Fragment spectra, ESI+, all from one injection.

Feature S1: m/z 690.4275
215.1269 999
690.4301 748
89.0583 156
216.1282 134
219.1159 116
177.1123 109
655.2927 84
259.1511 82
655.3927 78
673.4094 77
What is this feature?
Small ions: 89.0583 C4H9O2+. RT 3.9 min.

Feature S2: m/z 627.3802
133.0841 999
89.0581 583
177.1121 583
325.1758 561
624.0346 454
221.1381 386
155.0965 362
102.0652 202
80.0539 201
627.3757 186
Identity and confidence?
Small ions: 102.0652 C3H8N3O+. RT 3.9 min.

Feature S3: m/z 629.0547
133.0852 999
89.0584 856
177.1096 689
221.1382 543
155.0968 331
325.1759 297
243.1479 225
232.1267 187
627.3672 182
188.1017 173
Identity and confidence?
Small ions: 133.0852 C6H13O3+, 89.0584 C4H9O2+. RT 3.9 min.

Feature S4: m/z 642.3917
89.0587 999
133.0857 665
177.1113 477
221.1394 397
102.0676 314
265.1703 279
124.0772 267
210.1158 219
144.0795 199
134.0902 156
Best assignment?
Small ions: 144.0795 C10H10N+, 89.0587 C4H9O2+. RT 3.9 min.

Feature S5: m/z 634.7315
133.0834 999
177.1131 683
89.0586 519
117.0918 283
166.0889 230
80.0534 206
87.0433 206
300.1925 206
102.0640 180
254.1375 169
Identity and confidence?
Small ions: 89.0586 C4H9O2+, 87.0433 C4H7O2+. RT 3.9 min.

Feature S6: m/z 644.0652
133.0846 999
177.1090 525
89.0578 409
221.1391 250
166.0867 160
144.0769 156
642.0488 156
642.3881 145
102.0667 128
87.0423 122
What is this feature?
Unassigned. RT 3.9 min.

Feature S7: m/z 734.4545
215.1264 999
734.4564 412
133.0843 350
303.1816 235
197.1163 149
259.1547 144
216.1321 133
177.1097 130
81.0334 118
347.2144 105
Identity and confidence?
Ion formula probably C33H68NO16+. This scan alone may not settle the call. Confidence 0.69. RT 4.0 min.
Annotated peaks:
- 303.1816 C18H25NO3+•
- 259.1547 C16H21NO2+•
- 215.1264 C11H19O4+
- 197.1163 C11H17O3+
- 177.1097 C8H17O4+
- 133.0843 C6H13O3+
- 81.0334 C5H5O+

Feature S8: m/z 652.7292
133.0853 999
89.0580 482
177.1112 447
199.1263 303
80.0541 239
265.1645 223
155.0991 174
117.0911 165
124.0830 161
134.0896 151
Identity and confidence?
Small ions: 133.0853 C6H13O3+. RT 4.0 min.

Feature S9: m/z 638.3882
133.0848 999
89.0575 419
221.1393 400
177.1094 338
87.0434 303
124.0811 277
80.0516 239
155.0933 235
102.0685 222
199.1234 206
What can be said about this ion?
Small ions: 133.0848 C6H13O3+, 87.0434 C4H7O2+. RT 4.0 min.

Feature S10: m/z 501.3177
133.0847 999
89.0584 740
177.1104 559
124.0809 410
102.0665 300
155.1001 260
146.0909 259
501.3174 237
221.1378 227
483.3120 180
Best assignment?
Small ions: 146.0909 C5H12N3O2+, 133.0847 C6H13O3+, 89.0584 C4H9O2+. RT 4.0 min.

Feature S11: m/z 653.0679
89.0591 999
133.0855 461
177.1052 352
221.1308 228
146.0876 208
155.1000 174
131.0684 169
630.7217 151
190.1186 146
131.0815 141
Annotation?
Small ions: 133.0855 C6H13O3+, 89.0591 C4H9O2+. RT 4.0 min.

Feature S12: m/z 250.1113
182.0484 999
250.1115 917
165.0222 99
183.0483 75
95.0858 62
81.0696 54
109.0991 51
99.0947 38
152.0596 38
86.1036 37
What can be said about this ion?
Neutral losses: C5H8 to 182.0484. Small ions: 81.0696 C6H9+. RT 4.0 min.

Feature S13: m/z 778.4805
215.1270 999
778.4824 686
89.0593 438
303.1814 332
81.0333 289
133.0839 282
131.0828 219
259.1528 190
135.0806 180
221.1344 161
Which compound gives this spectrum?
Small ions: 89.0593 C4H9O2+, 81.0333 C5H5O+. RT 4.0 min.

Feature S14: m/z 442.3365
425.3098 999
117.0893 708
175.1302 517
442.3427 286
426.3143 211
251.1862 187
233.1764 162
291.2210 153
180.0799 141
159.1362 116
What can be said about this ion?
Ion formula probably C21H48NO8+. RT 4.0 min.

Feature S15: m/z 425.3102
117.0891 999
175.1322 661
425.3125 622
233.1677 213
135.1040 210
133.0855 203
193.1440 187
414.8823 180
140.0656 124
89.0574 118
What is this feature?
Small ions: 133.0855 C6H13O3+. RT 4.0 min.

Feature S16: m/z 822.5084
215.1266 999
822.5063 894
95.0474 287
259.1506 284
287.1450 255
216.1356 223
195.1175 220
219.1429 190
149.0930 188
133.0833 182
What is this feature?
Ion formula probably C48H72NO10+. This ion alone may not settle the call. Confidence 0.54. RT 4.0 min.
Annotated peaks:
- 822.5063 precursor
- 259.1506 C13H23O5+
- 216.1356 C14H18NO+
- 215.1266 C11H19O4+
- 95.0474 C6H7O+

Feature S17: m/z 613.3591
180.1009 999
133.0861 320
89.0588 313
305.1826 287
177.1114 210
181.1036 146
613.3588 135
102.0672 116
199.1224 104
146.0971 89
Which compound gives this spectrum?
Ion formula probably C33H49N4O7+. This scan alone may not settle the call. Confidence 0.80. RT 4.1 min.
Annotated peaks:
- 613.3588 precursor
- 305.1826 C17H25N2O3+
- 180.1009 C10H14NO2+

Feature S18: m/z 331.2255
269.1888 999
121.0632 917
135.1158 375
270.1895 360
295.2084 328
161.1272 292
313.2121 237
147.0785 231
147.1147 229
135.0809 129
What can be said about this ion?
Likely formula C21H30O3 ([M+H]+, ion C21H31O3+). This scan alone may not settle the call. Confidence 0.83. RT 4.2 min.
Possible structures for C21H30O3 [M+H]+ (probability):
- COCOC1CCC2C3CCC4=CC(=O)C=CC4(C)C3CCC12C 0.34
- CC(O)(O)C1CCC2C3CCC4=CC(=O)C=CC4(C)C3CCC21C 0.06
- COCOC1CCC2C3CCc4cc(C)c(O)cc4C3CCC12C 0.05
- something else 0.55
Annotated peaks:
- 313.2121 C21H29O2+
- 269.1888 C19H25O+
- 147.1147 C11H15+
- 147.0785 C10H11O+
- 135.1158 C10H15+
- 121.0632 C8H9O+

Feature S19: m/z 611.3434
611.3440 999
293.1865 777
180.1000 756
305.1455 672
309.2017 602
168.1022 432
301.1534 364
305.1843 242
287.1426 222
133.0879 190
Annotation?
No confident match or formula. RT 4.2 min.

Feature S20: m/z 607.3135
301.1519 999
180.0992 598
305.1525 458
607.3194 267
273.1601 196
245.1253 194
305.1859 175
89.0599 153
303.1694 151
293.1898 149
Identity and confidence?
Likely formula C33H42N4O7 ([M+H]+, ion C33H43N4O7+). This scan alone may not settle the call. Confidence 0.72. RT 4.2 min.
Annotated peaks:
- 305.1525 C21H21O2+
- 303.1694 C20H21N3+•
- 301.1519 C17H21N2O3+
- 245.1253 C14H17N2O2+
- 180.0992 C8H12N4O+•

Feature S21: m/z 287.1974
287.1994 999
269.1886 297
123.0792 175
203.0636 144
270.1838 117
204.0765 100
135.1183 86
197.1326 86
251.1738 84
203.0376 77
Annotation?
Not annotated. RT 4.2 min.

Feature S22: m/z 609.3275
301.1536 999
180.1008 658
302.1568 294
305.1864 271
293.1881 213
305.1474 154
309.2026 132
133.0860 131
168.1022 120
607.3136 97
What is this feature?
Likely formula C33H44N4O7 ([M+H]+, ion C33H45N4O7+). Class: Tetrapyrroles and derivatives. This scan alone may not settle the call. Confidence 0.88. RT 4.2 min.
Annotated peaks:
- 309.2026 C18H29O4+
- 305.1864 C22H25O+
- 305.1474 C16H21N2O4+
- 301.1536 C20H19N3+•
- 293.1881 C21H25O+
- 180.1008 C10H14NO2+

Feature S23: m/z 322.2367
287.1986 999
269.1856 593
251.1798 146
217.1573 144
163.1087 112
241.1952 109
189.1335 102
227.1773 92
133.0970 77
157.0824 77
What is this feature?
[M+NH4]+ of C19H28O3; best candidate, uncertain: 7a hydroxy dhea, CC12CCC3C(C(O)C=C4CC(O)CCC43C)C1CCC2=O. Confidence 0.58. RT 4.2 min.
Possible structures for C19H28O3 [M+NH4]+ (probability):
- 7a hydroxy dhea, CC12CCC3C(C(O)C=C4CC(O)CCC43C)C1CCC2=O 0.58
- CC12CCC3C(CC=C4CC(O)C(O)CC43C)C1CCC2=O 0.05
- 3beta-Hydroxy-5alpha-androstane-7,17-dione, CC12CCC3C(C(=O)CC4CC(O)CCC43C)C1CCC2=O 0.04
- something else 0.33
Annotated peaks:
- 287.1986 C19H27O2+
- 227.1773 C17H23+
- 217.1573 C15H21O+

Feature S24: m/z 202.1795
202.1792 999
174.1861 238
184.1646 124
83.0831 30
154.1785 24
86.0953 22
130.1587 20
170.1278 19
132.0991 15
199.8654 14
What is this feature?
Composition C11H24NO2+; not identified further. RT 4.3 min.

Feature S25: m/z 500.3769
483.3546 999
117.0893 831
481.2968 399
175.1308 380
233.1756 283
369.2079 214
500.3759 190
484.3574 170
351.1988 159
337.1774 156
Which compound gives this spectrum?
Ion formula probably C24H54NO9+. This scan alone may not settle the call. RT 4.3 min.

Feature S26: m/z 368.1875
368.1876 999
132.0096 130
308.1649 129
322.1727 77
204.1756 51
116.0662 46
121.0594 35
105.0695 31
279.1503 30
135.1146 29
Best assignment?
Ion formula probably C19H30NO4S+. RT 4.4 min.

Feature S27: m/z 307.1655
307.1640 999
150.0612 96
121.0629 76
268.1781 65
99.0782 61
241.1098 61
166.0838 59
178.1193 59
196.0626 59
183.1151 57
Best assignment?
Composition C19H24NaO2+; not identified further. This ion alone may not settle the call. RT 4.4 min.

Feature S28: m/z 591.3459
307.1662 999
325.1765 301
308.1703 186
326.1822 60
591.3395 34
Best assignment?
Ion formula probably C38H48NaO4+. Class: Steroids and steroid derivatives. Confidence 0.82. RT 4.4 min.
Annotated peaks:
- 591.3395 precursor
- 325.1765 C21H25O3+
- 307.1662 C21H23O2+

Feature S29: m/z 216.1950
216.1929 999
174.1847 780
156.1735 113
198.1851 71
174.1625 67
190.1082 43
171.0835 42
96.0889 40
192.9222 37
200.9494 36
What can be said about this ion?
Likely formula C12H25NO2 ([M+H]+, ion C12H26NO2+). This scan alone may not settle the call. Confidence 0.93. RT 4.4 min.
Possible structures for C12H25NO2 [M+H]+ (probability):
- CCCCCCCCN(CCO)C(C)=O (in silico) 0.18
- something else 0.82
Annotated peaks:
- 216.1929 precursor
- 174.1847 C10H24NO+
- 156.1735 C10H22N+

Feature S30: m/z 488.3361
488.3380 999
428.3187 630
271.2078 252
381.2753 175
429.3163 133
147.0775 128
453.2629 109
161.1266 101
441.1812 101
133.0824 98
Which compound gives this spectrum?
Not annotated. RT 4.5 min.

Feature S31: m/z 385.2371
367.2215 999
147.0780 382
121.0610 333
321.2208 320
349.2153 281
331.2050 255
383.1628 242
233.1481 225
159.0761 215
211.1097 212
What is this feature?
Composition C24H33O4+; not identified further. This scan alone may not settle the call. Much of the strong signal is not assigned to this ion. RT 4.6 min.

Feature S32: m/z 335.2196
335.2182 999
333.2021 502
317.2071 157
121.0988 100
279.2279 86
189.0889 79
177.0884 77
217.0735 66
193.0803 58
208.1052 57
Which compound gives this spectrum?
Ion formula probably C18H32NaO4+. This ion alone may not settle the call. RT 4.6 min.

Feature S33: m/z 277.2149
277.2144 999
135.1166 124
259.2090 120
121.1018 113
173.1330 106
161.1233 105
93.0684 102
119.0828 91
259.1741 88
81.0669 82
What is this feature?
Composition C18H29O2+; not identified further. RT 4.6 min.

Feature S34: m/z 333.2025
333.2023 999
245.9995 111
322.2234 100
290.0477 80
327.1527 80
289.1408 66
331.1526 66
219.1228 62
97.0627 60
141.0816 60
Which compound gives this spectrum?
Ion formula probably C18H30NaO4+. This ion alone may not settle the call. RT 4.6 min.

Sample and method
Organism or sample type: Homo sapiens
Mass spectrometer: maXis impact HD
Method: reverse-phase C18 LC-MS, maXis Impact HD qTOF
Extract: 90% ethanol-water
Material: stool (fecal swab)
Title: American Gut Phase 1 - Metabolomics
Keywords: human, stool, fecal, metabolome
